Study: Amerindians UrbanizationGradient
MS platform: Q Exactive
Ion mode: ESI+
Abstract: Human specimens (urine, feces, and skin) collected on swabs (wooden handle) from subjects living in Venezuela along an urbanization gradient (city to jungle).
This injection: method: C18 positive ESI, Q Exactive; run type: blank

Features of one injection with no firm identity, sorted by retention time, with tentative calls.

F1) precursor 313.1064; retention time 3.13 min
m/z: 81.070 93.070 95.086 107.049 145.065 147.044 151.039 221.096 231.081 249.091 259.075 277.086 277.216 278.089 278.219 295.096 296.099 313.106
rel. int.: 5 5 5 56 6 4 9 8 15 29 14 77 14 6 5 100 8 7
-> Ion C18H17O5+, likely [M+H]+ of C18H16O5; structure open. Confidence 0.80.

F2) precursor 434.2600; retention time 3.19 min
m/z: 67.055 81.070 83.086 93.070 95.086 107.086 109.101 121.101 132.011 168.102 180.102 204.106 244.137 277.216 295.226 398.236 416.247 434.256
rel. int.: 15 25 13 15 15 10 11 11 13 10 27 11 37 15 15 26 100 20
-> Main product ions: 416.247 C21H38NO5S+, 398.236 C21H36NO4S+, 244.137 C12H22NO2S+, 180.102 C10H14NO2+. Ion C21H40NO6S+, likely [M+H]+ of C21H39NO6S; structure open. Confidence 0.88.

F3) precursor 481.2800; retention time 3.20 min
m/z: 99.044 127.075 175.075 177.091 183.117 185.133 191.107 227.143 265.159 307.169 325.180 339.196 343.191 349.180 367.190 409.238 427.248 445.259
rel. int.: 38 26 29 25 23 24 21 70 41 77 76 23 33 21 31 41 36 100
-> Best ion formula, uncertain: C26H41O8+. This scan alone may not settle the call. Confidence 0.87.

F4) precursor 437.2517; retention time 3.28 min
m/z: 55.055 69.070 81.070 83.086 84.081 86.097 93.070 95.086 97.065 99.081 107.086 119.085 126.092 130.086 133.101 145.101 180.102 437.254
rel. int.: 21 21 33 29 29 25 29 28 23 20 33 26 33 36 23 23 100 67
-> Best ion formula, uncertain: C20H33N6O5+. The call may need more than this one scan. Confidence 0.62.

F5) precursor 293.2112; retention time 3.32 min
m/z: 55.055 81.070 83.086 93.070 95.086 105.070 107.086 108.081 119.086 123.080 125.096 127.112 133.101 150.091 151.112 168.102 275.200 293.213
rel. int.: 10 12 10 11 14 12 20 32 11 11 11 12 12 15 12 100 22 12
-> Fragments: 275.200 C18H27O2+, 151.112 C10H15O+, 107.086 C8H11+, 105.070 C8H9+, 95.086 C7H11+, 81.070 C6H9+. The ion is C18H29O3+. Confidence 0.97.

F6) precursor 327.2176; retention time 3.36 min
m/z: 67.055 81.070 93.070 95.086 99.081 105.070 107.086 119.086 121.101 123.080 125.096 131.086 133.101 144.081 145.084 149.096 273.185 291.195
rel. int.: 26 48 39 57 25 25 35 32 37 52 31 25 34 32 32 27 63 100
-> Fragments with one fitting formula: 95.086 C7H11+, 93.070 C7H9+, 81.070 C6H9+.

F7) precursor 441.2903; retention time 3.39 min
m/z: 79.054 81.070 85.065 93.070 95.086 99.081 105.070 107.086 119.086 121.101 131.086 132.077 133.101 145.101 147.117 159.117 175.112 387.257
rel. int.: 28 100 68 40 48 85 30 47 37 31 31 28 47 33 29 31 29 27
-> Formula candidates: C30H37N2O+ (96% of fragment height). Fragments with one fitting formula: 107.086 C8H11+, 95.086 C7H11+, 81.070 C6H9+.

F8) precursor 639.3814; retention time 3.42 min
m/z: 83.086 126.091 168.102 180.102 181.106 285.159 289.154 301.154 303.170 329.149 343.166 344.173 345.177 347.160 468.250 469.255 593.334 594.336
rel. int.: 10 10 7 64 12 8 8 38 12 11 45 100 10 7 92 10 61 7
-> Fragments with one fitting formula: 83.086 C6H11+.

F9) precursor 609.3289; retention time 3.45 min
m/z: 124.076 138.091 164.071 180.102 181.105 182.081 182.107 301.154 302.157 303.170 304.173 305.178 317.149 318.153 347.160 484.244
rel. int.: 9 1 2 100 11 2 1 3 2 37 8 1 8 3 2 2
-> Fragments: 303.170 C17H23N2O3+, 180.102 C10H14NO2+. Best ion formula, uncertain: C33H45N4O7+. Class: Tetrapyrroles and derivatives. Confidence 0.87.

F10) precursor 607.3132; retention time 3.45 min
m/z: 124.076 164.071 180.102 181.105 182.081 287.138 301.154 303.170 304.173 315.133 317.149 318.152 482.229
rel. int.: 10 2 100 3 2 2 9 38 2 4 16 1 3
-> Fragments: 317.149 C17H21N2O4+, 315.133 C17H19N2O4+, 303.170 C17H23N2O3+, 301.154 C17H21N2O3+, 180.102 C10H14NO2+, 124.076 C7H10NO+. Best ion formula, uncertain: C33H43N4O7+. Class: Tetrapyrroles and derivatives. Confidence 0.89.

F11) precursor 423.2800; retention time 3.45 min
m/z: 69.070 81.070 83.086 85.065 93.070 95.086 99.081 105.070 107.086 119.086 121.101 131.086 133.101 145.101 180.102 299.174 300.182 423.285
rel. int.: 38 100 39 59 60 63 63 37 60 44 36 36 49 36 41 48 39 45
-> Fragments with one fitting formula: 95.086 C7H11+, 93.070 C7H9+, 81.070 C6H9+.

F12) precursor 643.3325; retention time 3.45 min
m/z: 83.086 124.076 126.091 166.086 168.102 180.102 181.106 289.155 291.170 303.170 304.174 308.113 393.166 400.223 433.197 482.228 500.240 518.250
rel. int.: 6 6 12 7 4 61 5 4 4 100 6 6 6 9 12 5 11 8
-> Fragments: 500.240 C26H34N3O7+, 433.197 C22H29N2O7+, 400.223 C22H30N3O4+, 303.170 C17H23N2O3+, 180.102 C10H14NO2+, 126.091 C7H12NO+. Ion C33H47N4O9+, likely [M+H]+ of C33H46N4O9; structure open. Confidence 0.80.

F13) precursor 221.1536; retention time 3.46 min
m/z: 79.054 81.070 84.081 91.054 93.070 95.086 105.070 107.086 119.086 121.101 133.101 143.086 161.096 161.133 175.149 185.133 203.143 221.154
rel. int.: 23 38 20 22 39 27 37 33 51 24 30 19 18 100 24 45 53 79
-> Precursor loses H2O to 203.143, 2 H2O to 185.133, CH2O2 to 175.149, C2H4O2 to 161.133. Fragments with one fitting formula: 161.133 C12H17+, 119.086 C9H11+, 93.070 C7H9+.

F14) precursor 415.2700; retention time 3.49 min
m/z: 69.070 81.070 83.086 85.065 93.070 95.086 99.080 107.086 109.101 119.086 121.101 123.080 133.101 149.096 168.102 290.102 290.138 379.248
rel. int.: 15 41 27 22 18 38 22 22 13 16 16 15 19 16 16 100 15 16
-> Precursor loses 2 H2O to 379.248. Fragments with one fitting formula: 95.086 C7H11+, 83.086 C6H11+, 81.070 C6H9+.

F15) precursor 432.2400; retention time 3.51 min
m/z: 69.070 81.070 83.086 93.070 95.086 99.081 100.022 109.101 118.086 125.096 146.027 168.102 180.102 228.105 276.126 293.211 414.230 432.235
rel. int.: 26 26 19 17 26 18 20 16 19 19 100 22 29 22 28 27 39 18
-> Best ion formula, uncertain: C21H38NO6S+. This scan alone may not settle the call. Confidence 0.65.

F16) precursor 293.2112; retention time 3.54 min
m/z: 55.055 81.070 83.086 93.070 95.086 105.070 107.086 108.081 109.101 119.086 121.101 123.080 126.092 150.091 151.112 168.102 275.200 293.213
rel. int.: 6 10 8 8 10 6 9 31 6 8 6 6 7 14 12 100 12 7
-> Main product ions: 275.200 C18H27O2+, 151.112 C10H15O+. The ion is C18H29O3+. Some main peaks are unassigned, so the spectrum may be mixed.

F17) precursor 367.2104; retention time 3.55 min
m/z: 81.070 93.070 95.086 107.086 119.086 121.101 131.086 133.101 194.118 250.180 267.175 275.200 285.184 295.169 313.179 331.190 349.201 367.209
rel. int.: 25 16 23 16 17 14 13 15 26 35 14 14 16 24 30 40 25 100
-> Precursor loses H2O to 349.201, 2 H2O to 331.190, 3 H2O to 313.179. Fragments with one fitting formula: 119.086 C9H11+, 95.086 C7H11+, 81.070 C6H9+.

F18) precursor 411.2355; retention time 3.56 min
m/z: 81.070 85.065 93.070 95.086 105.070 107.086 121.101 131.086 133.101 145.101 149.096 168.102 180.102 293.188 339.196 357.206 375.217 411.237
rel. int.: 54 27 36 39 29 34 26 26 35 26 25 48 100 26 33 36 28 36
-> Fragments with one fitting formula: 95.086 C7H11+, 93.070 C7H9+, 81.070 C6H9+.

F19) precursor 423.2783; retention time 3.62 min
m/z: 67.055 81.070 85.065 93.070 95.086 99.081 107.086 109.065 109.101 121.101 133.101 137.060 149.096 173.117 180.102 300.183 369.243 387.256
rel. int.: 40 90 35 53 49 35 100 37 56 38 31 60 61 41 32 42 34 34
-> Best ion formula, uncertain: C20H40NO8+. The selected precursor is its M+1 isotope peak. Confidence 0.58.

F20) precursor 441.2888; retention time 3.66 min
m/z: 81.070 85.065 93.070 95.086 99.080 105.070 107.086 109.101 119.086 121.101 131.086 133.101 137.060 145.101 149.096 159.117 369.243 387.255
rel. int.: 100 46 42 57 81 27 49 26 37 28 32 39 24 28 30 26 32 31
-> Formula candidates: C30H37N2O+ (96% of fragment height). Fragments with one fitting formula: 107.086 C8H11+, 95.086 C7H11+, 81.070 C6H9+.

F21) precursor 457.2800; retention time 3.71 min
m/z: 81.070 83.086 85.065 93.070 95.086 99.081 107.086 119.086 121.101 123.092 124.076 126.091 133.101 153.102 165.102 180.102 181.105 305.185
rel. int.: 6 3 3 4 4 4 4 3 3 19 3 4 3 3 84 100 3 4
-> Assigned ions: 180.102 C10H14NO2+, 165.102 C9H13N2O+, 123.092 C7H11N2+. Best ion formula, uncertain: C25H37N4O4+. Confidence 0.51.

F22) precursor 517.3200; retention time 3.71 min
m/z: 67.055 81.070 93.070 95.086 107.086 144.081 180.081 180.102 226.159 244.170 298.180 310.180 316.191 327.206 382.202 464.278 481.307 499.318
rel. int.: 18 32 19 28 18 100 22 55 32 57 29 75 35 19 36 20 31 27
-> Fragments with one fitting formula: 144.081 C10H10N+, 95.086 C7H11+, 81.070 C6H9+.

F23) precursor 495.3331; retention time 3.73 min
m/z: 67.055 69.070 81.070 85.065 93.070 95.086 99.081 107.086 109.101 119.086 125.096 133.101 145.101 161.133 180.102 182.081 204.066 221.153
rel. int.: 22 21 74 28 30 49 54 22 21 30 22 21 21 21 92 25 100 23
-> Fragments: 119.086 C9H11+, 99.081 C6H11O+, 95.086 C7H11+, 93.070 C7H9+, 85.065 C5H9O+, 81.070 C6H9+. The ion is C28H47O7+. Confidence 0.99.
Structure candidates for C28H46O7 [M+H]+, most likely first: Pladienolide A, CCC(O)C(C)C1OC1CC(C)C=CC=C(C)C1OC(=O)CC(O)CCC(C)(O)C(O)C=CC1C, p=0.10; CCC(O)C(C)C1OC1CC(C)C=CC=CC1OC(=O)C(C)C(O)CCC(C)(O)C(O)C=CC1C, p=0.07; CCC(O)C(C)C1OC1CC(C)(O)C=CC=C(C)C1OC(=O)CC(O)CCC(C)(O)CC=CC1C, p=0.04; CCC(O)C(C)C1OC1CC(C)C=CC=C(C)C1OC(=O)CC(O)CCC(C)(O)CCC(=O)C1C, p=0.03; other, p=0.76

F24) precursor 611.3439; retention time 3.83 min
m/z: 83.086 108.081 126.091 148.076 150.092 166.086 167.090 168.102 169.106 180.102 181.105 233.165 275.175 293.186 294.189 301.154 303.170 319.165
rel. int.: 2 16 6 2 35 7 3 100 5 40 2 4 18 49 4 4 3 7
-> Fragment formulas: 293.186 C16H25N2O3+, 275.175 C16H23N2O2+, 180.102 C10H14NO2+, 168.102 C9H14NO2+, 150.092 C9H12NO+, 108.081 C7H10N+. Best ion formula, uncertain: C33H47N4O7+. Class: Tetrapyrroles and derivatives. Confidence 0.85.

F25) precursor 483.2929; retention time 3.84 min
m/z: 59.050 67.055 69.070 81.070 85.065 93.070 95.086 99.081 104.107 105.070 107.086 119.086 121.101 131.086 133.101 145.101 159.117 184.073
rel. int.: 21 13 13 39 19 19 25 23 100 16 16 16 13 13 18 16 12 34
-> Fragments with one fitting formula: 104.107 C5H14NO+, 95.086 C7H11+, 81.070 C6H9+. Often a marker: 104.107 (choline); isomers are possible.
